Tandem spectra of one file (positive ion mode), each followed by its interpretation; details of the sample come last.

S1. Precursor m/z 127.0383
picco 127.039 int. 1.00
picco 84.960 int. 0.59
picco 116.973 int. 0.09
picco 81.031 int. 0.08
Best ion formula, uncertain: C6H7O3+. This scan alone may not settle the call. RT = 68 s

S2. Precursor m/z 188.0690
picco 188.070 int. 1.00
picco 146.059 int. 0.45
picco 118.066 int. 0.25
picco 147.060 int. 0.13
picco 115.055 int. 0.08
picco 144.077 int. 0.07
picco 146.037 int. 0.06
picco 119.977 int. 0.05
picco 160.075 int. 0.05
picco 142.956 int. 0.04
Best ion formula, uncertain: C11H10NO2+. Likely class: Indoles and derivatives. (p = 0.79). RT = 79 s.
Assigned peaks: 188.070 C11H10NO2+ precursor; 160.075 C10H10NO+ loss of CO; 146.059 C9H8NO+ loss of C2H2O; 118.066 C8H8N+ loss of C3H2O2; 115.055 C9H7+ loss of C2H3NO2

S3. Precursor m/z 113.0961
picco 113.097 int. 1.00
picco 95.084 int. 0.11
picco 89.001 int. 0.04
C7H13O+; most likely C7H12O as [M+H]+. No structure assigned. This scan alone may not settle the call. (p = 0.76). RT = 93 s.
Possible structures for C7H12O [M+H]+ (probability): 2-methylcyclohexanone, CC1CCCCC1=O, p=15%; 1-methyl-2-methylidenecyclopentan-1-ol, C=C1CCCC1(C)O, p=3%; none of these, p=82%
Assigned peaks: 113.097 C7H13O+ precursor; 95.084 C7H11+ loss of H2O

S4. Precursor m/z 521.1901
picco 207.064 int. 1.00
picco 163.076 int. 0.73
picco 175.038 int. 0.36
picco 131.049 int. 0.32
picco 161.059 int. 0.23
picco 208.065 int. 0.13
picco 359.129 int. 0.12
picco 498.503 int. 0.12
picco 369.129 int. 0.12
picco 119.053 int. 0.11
Best ion formula, uncertain: C22H33O14+. This scan alone may not settle the call. (p = 0.72). RT = 116 s.
Assigned peaks: 207.064 C11H11O4+; 175.038 C10H7O3+; 163.076 C10H11O2+; 161.059 C10H9O2+; 131.049 C9H7O+

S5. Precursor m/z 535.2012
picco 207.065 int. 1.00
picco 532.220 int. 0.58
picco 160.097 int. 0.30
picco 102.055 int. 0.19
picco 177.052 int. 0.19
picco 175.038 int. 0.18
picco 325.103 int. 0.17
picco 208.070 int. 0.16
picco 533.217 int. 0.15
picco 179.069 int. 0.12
Best ion formula, uncertain: C23H35O14+. This scan alone may not settle the call. Some main peaks are unassigned, so the spectrum may be mixed. RT = 122 s

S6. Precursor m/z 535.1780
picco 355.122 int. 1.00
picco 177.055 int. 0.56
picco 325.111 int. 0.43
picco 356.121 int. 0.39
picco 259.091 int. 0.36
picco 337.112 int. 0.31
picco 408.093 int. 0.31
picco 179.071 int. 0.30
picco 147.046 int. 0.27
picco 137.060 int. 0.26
Best ion formula, uncertain: C26H31O12+. (p = 0.61). RT = 129 s.
Possible structures for C26H30O12 [M+H]+ (probability): Aegineoside, COc1cc(C2Oc3c(OC)cc(C=CC(=O)O)cc3C2CO)ccc1OC1OC(CO)C(O)C(O)C1O, p=20%; COc1cc(C2Oc3c(O)cc(C=CC(CO)COC4OC(CO)C(O)C(O)C4O)cc3C2=O)ccc1O, p=3%; none of these, p=77%
Assigned peaks: 355.122 C13H23O11+; 337.112 C13H21O10+; 325.111 C12H21O10+; 179.071 C10H11O3+; 177.055 C10H9O3+; 137.060 C8H9O2+

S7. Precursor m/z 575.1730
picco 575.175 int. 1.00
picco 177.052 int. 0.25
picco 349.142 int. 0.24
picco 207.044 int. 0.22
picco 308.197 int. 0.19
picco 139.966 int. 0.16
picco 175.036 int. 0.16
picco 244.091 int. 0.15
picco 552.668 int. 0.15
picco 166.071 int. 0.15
Best ion formula, uncertain: C26H32NaO13+. This scan alone may not settle the call. RT = 130 s

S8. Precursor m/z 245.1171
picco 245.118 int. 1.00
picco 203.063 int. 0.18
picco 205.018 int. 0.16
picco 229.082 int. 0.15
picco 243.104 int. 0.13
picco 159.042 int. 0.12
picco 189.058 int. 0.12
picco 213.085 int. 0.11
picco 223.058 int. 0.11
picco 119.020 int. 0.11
The ion is C15H17O3+. This scan alone may not settle the call. RT = 131 s

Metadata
Source: Citrus sinensis
Instrument: maXis 4G
Study design: Ethanol extracts of sweet orange (Citrus sinensis) trees from Florida orchards were profiled by LC-MS to study citrus greening (HLB). Trees classed as survivors, sick or non-survivors were sampled across groves, rootstocks and scions, in leaf, budwood and root tissue over two years.
Preparation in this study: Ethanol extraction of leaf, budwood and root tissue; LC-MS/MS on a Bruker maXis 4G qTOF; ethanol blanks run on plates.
Sample: extract: ethanol; setting: orchard grove; genotype: rootstock Swingle; health: Sick; material: Budwood; disease rating: 3; strain: Hamlin scion
Project: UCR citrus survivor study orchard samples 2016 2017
